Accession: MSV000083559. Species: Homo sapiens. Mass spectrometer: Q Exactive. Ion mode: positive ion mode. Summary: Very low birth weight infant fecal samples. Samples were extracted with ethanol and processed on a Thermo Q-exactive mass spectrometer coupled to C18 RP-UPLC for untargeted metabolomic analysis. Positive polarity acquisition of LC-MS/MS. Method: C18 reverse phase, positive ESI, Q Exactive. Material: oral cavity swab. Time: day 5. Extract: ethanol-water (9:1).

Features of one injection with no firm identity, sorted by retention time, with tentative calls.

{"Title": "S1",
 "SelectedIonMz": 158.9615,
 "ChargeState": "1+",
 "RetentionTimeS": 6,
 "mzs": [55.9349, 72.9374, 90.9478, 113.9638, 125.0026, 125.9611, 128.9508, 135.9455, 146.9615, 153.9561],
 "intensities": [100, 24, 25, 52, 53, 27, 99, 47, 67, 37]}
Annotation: Likely inorganic or metal-containing ion. (p = 0.80)

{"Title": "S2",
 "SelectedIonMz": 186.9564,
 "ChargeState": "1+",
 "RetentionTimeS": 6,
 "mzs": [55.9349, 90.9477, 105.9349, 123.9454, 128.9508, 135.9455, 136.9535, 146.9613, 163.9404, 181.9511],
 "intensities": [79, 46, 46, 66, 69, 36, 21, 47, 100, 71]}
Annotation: Likely inorganic or metal-containing ion. (p = 0.80)

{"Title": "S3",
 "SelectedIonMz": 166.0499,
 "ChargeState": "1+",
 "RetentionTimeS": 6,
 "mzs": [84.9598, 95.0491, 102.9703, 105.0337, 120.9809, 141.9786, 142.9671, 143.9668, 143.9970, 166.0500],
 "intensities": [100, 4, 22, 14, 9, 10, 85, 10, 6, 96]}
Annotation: Ion formula probably C8H8NO3+. This scan alone may not settle the call. Some main peaks are unassigned, so the spectrum may be mixed.

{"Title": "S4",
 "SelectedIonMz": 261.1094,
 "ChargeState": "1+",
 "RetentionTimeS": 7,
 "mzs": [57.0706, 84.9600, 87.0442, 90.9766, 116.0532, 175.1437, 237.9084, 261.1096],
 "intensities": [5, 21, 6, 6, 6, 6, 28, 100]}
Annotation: Composition C13H18NaO4+; not identified further. Another ion of the same compound would help confirm this.

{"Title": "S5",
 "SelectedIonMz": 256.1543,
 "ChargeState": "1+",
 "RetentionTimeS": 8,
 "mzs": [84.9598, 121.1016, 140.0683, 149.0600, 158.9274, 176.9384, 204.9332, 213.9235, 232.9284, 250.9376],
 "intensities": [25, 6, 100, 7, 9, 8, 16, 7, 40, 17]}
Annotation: Ion formula probably C13H22NO4+. Another ion of the same compound would help confirm this. Some main peaks are unassigned, so the spectrum may be mixed.

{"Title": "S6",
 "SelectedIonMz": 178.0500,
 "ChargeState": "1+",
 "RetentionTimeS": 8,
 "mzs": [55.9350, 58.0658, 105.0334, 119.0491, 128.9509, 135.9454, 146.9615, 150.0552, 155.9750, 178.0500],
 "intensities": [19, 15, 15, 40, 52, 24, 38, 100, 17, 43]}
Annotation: Ion formula probably C9H8NO3+.

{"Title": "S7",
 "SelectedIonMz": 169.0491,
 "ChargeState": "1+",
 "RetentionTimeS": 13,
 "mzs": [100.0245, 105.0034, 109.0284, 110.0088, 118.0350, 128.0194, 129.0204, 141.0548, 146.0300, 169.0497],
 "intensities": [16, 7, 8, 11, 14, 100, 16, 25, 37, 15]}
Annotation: Composition C8H9O4+; not identified further. This scan alone may not settle the call. Some main peaks are unassigned, so the spectrum may be mixed.

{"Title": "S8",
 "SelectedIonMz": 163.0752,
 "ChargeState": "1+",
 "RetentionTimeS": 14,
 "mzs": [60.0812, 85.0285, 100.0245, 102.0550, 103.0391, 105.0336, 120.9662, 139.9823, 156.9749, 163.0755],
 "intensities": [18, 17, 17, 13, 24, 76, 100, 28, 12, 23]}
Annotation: Ion formula probably C10H11O2+. Some main peaks are unassigned, so the spectrum may be mixed.
